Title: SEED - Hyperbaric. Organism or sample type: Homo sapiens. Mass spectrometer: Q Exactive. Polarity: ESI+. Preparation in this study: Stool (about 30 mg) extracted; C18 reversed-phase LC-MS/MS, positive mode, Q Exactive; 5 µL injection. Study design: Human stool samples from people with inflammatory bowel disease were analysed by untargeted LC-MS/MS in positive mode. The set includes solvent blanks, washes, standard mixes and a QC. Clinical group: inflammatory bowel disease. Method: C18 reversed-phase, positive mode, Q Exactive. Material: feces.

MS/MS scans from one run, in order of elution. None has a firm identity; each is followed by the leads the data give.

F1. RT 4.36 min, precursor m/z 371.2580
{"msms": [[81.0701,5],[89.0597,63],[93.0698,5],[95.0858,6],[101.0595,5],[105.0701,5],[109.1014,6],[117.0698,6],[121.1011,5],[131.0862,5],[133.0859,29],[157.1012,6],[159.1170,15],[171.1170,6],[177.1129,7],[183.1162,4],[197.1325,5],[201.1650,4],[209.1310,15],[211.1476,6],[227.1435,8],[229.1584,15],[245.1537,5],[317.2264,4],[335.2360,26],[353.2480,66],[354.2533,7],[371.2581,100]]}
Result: C24H35O3+; most likely C24H38O5 as [M+H-2H2O]+. No structure assigned. Likely class: Steroids and steroid derivatives.
Annotated peaks: m/z 81.0701 C6H9+ | m/z 93.0698 C7H9+ | m/z 95.0858 C7H11+ | m/z 101.0595 C5H9O2+ | m/z 105.0701 C8H9+ | m/z 109.1014 C8H13+ | m/z 117.0698 C9H9+ | m/z 121.1011 C9H13+ | m/z 131.0862 C10H11+ | m/z 157.1012 C12H13+ | m/z 159.1170 C12H15+ | m/z 171.1170 C13H15+ | m/z 183.1162 C14H15+ | m/z 197.1325 C15H17+ | m/z 211.1476 C16H19+ | m/z 227.1435 C16H19O+ | m/z 229.1584 C16H21O+ | m/z 245.1537 C16H21O2+ | m/z 317.2264 C24H29+ (loss of 3 H2O) | m/z 335.2360 C24H31O+ (loss of 2 H2O) | m/z 353.2480 C24H33O2+ (loss of H2O) | m/z 371.2581 C24H35O3+ precursor

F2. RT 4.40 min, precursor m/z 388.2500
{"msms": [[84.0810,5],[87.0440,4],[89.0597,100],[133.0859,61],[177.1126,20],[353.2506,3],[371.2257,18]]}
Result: By mass alone: 133.0859 C6H13O3+, 89.0597 C4H9O2+. Commonly read as 133.0859 (polyethylene glycol unit), 89.0597 (polyethylene glycol unit), though other structures fit. Ranked ion formulas (unconfirmed): C20H38NO4S+ (score 0.37, explains 81%).

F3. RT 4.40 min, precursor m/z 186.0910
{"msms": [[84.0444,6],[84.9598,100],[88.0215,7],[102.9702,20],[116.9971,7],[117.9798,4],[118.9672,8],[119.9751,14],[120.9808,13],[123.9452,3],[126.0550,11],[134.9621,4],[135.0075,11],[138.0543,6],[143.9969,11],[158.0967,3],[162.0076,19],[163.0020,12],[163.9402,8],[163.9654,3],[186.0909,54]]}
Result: Unknown.

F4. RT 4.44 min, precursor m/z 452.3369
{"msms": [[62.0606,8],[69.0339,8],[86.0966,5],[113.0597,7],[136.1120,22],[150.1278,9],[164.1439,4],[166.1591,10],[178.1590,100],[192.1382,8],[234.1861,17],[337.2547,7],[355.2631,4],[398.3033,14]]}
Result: Tentative composition C26H46NO5+.
Annotated peaks: m/z 62.0606 C2H8NO+ | m/z 69.0339 C4H5O+ | m/z 86.0966 C5H12N+ | m/z 113.0597 C6H9O2+ | m/z 136.1120 C9H14N+ | m/z 150.1278 C10H16N+ | m/z 166.1591 C11H20N+ | m/z 178.1590 C12H20N+ | m/z 192.1382 C12H18NO+ | m/z 234.1861 C15H24NO+

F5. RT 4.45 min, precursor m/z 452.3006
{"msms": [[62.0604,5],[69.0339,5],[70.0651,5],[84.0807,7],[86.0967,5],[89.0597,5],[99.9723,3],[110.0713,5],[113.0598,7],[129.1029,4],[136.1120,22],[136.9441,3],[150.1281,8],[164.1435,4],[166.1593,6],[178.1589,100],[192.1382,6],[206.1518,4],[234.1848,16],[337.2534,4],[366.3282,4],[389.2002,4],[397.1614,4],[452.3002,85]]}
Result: Ranked ion formulas (unconfirmed): C25H42NO6+ (score 0.77, explains 86%). Under C25H42NO6+: fragment formulas: 337.2534 C24H33O+, 234.1848 C15H24NO+, 192.1382 C12H18NO+, 178.1589 C12H20N+, 166.1593 C11H20N+, 150.1281 C10H16N+, 136.1120 C9H14N+, 113.0598 C6H9O2+, 86.0967 C5H12N+, 84.0807 C5H10N+, 70.0651 C4H8N+, 69.0339 C4H5O+, 62.0604 C2H8NO+.

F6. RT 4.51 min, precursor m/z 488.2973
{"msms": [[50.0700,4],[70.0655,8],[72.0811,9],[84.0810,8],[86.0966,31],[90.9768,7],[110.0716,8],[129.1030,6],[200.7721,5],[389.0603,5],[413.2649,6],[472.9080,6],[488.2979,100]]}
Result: Likely glycocholic acid, CC(CCC(=O)NCC(=O)O)C1CCC2C3C(O)CC4CC(O)CCC4(C)C3CC(O)C12C or a close isomer (C26H43NO6, [M+Na]+). Likely class: Steroids and steroid derivatives. This ion alone may not settle the call.
Annotated peaks: m/z 70.0655 C4H8N+ | m/z 72.0811 C4H10N+ | m/z 84.0810 C5H10N+ | m/z 86.0966 C5H12N+ | m/z 413.2649 C24H38NaO4+ (loss of C2H5NO2) | m/z 488.2979 C26H43NNaO6+ precursor

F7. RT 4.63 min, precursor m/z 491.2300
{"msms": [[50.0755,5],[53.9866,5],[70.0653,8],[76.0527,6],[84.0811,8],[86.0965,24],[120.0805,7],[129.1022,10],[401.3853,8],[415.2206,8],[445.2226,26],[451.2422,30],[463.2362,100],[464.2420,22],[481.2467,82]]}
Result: Mass differences fit CO to 463.2362. By mass alone: 129.1022 C6H13N2O+, 120.0805 C8H10N+, 86.0965 C5H12N+, 84.0811 C5H10N+, 70.0653 C4H8N+. Commonly read as 86.0965 (leucine or isoleucine immonium), though other structures fit.

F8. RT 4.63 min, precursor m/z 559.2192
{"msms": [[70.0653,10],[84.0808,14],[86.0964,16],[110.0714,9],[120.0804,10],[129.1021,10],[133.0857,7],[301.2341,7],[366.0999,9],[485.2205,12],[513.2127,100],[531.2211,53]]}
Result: Mass differences fit CH2O2 to 513.2127, C2H2O3 to 485.2205. By mass alone: 129.1021 C6H13N2O+, 120.0804 C8H10N+, 110.0714 C5H8N3+, 86.0964 C5H12N+, 84.0808 C5H10N+, 70.0653 C4H8N+. Commonly read as 86.0964 (leucine or isoleucine immonium), though other structures fit.

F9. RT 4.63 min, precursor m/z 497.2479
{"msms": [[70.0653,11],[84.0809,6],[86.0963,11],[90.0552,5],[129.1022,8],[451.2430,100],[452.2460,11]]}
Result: Mass differences fit CH2O2 to 451.2430. Ranked ion formulas (unconfirmed): C24H37N2O9+ (score 0.66, explains 76%). The first would be C24H36N2O9 as [M+H]+. Under C24H37N2O9+: main product ions: 451.2430 C23H35N2O7+, 129.1022 C6H13N2O+, 90.0552 C3H8NO2+, 86.0963 C5H12N+, 84.0809 C5H10N+, 70.0653 C4H8N+.

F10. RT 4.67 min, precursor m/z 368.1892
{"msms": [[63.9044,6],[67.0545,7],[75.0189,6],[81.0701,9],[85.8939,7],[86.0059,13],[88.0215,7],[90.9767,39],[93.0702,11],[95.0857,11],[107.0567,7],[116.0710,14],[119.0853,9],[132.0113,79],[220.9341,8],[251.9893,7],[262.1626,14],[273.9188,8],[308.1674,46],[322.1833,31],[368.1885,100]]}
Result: C19H30NO4S+; most likely C19H29NO4S as [M+H]+. No structure assigned. A better scan would help confirm this.
Annotated peaks: m/z 67.0545 C5H7+ | m/z 81.0701 C6H9+ | m/z 86.0059 C3H4NS+ | m/z 88.0215 C3H6NS+ | m/z 93.0702 C7H9+ | m/z 95.0857 C7H11+ | m/z 116.0710 C5H10NO2+ | m/z 119.0853 C9H11+ | m/z 132.0113 C4H6NO2S+ | m/z 262.1626 C16H24NS+ | m/z 308.1674 C17H26NO2S+ (loss of C2H4O2) | m/z 322.1833 C18H28NO2S+ (loss of CH2O2) | m/z 368.1885 C19H30NO4S+ precursor

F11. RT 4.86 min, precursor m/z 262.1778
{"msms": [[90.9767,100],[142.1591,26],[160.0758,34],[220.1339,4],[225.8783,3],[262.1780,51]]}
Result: Composition C14H25NNaO2+; not identified further. This ion alone may not settle the call. Much of the strong signal is not assigned to this ion.

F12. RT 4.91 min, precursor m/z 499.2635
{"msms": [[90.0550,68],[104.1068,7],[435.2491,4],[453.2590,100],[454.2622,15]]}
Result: Mass differences fit CH2O2 to 453.2590. By mass alone: 104.1068 C5H14NO+, 90.0550 C3H8NO2+.

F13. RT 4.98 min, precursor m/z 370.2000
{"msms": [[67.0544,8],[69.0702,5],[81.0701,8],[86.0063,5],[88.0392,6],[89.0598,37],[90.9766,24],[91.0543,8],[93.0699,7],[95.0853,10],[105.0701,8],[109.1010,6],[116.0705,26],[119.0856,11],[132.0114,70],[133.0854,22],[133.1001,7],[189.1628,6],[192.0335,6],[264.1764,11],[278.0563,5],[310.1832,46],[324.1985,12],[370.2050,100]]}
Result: By mass alone: 119.0856 C9H11+, 116.0705 C5H10NO2+, 109.1010 C8H13+, 105.0701 C8H9+, 95.0853 C7H11+, 93.0699 C7H9+, 91.0543 C7H7+, 89.0598 C4H9O2+, 88.0392 C3H6NO2+, 81.0701 C6H9+, 69.0702 C5H9+, 67.0544 C5H7+. Commonly read as 89.0598 (polyethylene glycol unit), though other structures fit.

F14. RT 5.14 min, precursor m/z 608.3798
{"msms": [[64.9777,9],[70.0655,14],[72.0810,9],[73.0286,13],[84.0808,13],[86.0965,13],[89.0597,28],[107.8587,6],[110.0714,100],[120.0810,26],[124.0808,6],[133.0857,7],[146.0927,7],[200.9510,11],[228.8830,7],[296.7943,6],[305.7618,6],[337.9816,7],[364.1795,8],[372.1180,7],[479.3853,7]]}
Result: By mass alone: 120.0810 C8H10N+, 110.0714 C5H8N3+, 89.0597 C4H9O2+, 86.0965 C5H12N+, 84.0808 C5H10N+, 73.0286 C3H5O2+, 72.0810 C4H10N+, 70.0655 C4H8N+. Commonly read as 120.0810 (phenylalanine immonium), 110.0714 (histidine immonium), 89.0597 (polyethylene glycol unit), though other structures fit.

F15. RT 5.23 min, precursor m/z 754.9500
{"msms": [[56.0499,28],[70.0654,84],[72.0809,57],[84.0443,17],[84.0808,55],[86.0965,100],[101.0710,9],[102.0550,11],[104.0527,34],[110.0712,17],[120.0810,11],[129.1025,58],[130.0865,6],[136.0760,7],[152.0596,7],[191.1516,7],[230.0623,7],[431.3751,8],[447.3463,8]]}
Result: By mass alone: 136.0760 C8H10NO+, 130.0865 C6H12NO2+, 129.1025 C6H13N2O+, 120.0810 C8H10N+, 110.0712 C5H8N3+, 102.0550 C4H8NO2+, 101.0710 C4H9N2O+, 86.0965 C5H12N+, 84.0808 C5H10N+, 84.0443 C4H6NO+, 72.0809 C4H10N+, 70.0654 C4H8N+, 56.0499 C3H6N+. Commonly read as 110.0712 (histidine immonium), 86.0965 (leucine or isoleucine immonium), 84.0808 (lysine or pipecolate immonium), though other structures fit.

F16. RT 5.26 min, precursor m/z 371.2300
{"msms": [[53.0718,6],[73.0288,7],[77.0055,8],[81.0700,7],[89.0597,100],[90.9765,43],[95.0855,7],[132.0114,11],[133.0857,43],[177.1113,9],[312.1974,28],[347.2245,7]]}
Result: By mass alone: 95.0855 C7H11+, 89.0597 C4H9O2+, 81.0700 C6H9+, 73.0288 C3H5O2+. Commonly read as 89.0597 (polyethylene glycol unit), though other structures fit.

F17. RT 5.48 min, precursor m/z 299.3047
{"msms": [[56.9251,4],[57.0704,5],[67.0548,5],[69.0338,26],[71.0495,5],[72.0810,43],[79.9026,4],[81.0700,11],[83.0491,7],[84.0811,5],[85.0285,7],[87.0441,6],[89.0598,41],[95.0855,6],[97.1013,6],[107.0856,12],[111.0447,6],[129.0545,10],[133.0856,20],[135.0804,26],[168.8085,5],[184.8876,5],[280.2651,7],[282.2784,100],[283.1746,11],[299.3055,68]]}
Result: Tentatively N-(4-aminobutyl)tetradecanamide, CCCCCCCCCCCCCC(=O)NCCCCN or a related isomer (C18H38N2O, [M+H]+).
Annotated peaks: m/z 57.0704 C4H9+ | m/z 67.0548 C5H7+ | m/z 69.0338 C4H5O+ | m/z 71.0495 C4H7O+ | m/z 72.0810 C4H10N+ | m/z 81.0700 C6H9+ | m/z 83.0491 C5H7O+ | m/z 84.0811 C5H10N+ | m/z 95.0855 C7H11+ | m/z 97.1013 C7H13+ | m/z 107.0856 C8H11+ | m/z 282.2784 C18H36NO+ (loss of NH3) | m/z 299.3055 C18H39N2O+ precursor
Candidates for C18H38N2O [M+H]+, with the chance of each: N-(4-aminobutyl)tetradecanamide, CCCCCCCCCCCCCC(=O)NCCCCN (10%) | other (90%)

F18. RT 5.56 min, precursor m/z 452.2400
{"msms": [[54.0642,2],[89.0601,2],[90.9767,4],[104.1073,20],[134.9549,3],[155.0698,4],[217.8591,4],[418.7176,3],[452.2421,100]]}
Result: A weak lead: LPS 14:0, C20H40NO9P, [M+H-H2O]+. This ion alone may not settle the call.
Annotated peaks: m/z 89.0601 C4H9O2+ | m/z 104.1073 C5H14NO+ | m/z 155.0698 C8H11O3+ | m/z 452.2421 C20H39NO8P+ precursor

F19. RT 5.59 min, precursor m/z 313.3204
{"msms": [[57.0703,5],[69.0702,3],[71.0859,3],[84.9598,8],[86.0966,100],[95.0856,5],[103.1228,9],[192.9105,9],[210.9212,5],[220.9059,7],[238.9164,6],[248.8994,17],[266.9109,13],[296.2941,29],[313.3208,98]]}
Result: Tentatively N-(5-aminopentyl)tetradecanamide, CCCCCCCCCCCCCC(=O)NCCCCCN or a related isomer (C19H40N2O, [M+H]+). The candidate was generated in silico. Likely class: Fatty Acyls.
Annotated peaks: m/z 57.0703 C4H9+ | m/z 86.0966 C5H12N+ | m/z 95.0856 C7H11+ | m/z 103.1228 C5H15N2+ | m/z 296.2941 C19H38NO+ (loss of NH3) | m/z 313.3208 C19H41N2O+ precursor
Candidates for C19H40N2O [M+H]+, with the chance of each: N-(5-aminopentyl)tetradecanamide, CCCCCCCCCCCCCC(=O)NCCCCCN (in silico) (75%) | other (25%)
